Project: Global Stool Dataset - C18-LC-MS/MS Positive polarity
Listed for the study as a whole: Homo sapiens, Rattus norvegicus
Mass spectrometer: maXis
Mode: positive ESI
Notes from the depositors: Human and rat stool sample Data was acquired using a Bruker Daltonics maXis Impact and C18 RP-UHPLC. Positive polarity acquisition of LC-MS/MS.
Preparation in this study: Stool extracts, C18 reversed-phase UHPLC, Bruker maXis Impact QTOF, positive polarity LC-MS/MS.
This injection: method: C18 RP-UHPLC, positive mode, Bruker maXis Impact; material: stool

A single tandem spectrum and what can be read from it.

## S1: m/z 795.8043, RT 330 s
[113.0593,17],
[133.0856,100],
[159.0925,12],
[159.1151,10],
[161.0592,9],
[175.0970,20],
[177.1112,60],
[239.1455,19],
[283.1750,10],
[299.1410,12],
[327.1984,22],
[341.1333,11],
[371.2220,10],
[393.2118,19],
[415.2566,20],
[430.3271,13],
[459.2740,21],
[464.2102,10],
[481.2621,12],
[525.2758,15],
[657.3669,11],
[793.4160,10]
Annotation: Formula: undetermined. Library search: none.
